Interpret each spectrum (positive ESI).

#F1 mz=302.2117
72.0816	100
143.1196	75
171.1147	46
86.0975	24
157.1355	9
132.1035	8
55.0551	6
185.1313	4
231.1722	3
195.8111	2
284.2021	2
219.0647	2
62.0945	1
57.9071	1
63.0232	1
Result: Low-mass fragments fit 86.0975 C5H12N+, 72.0816 C4H10N+, 55.0551 C4H7+. No formula scored well. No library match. RT 229 s.

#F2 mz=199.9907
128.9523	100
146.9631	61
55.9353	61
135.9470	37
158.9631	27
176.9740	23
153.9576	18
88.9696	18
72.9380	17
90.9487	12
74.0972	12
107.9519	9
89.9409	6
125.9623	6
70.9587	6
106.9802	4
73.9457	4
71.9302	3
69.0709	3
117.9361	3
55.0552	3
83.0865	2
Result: Reads as inorganic or metal-containing ion. RT 231 s.

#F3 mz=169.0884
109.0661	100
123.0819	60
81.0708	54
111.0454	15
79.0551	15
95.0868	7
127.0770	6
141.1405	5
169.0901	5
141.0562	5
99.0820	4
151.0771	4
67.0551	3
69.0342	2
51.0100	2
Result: Neutral losses: CH2O2 to 123.0819, C2H4O2 to 109.0661. Low-mass fragments fit 123.0819 C8H11O+, 111.0454 C6H7O2+, 109.0661 C7H9O+, 95.0868 C7H11+, 81.0708 C6H9+, 79.0551 C6H7+. No formula scored well. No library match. RT 228 s.

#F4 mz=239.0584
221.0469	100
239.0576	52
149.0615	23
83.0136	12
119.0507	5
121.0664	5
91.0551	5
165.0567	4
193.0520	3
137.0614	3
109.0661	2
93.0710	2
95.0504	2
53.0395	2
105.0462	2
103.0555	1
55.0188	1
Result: Neutral losses: H2O to 221.0469. Ranked ion formulas (unconfirmed): C11H12ClN2O2+ 0.89; C12H12KN2O+ 0.11. If right, neutral C11H11ClN2O2, [M+H]+. Under C11H12ClN2O2+: fragments: 221.0469 C11H10ClN2O+, 91.0551 C7H7+, 83.0136 C4H3O2+. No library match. RT 229 s.

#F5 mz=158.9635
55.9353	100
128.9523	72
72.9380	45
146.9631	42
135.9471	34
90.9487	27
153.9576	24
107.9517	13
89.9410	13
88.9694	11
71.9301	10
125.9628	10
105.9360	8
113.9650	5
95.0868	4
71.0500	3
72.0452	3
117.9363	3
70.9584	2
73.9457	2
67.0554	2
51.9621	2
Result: Reads as inorganic or metal-containing ion. RT 232 s.

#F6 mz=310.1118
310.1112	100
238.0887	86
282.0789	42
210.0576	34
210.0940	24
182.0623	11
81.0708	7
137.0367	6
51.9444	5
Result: Tentative composition C15H20NO4S+. RT 228 s.
Peaks: 81.0708 = C6H9+; 210.0576 = C10H12NO2S+; 210.0940 = C11H16NOS+; 238.0887 = C12H16NO2S+; 282.0789 = C13H16NO4S+; 310.1112 = C15H20NO4S+ precursor

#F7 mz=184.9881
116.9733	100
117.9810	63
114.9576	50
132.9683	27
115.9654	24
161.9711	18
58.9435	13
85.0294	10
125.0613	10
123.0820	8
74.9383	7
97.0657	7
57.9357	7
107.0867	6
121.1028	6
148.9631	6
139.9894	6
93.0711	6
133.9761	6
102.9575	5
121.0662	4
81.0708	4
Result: Reads as inorganic or metal-containing ion. RT 231 s.

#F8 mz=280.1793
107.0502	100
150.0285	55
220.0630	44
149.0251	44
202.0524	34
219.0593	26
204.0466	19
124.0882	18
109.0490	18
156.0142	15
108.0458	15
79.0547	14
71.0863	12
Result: Low-mass fragments fit 79.0547 C6H7+, 71.0863 C5H11+. No formula scored well. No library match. RT 231 s.

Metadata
Organism: Mus musculus
Instrument: Q Exactive
Study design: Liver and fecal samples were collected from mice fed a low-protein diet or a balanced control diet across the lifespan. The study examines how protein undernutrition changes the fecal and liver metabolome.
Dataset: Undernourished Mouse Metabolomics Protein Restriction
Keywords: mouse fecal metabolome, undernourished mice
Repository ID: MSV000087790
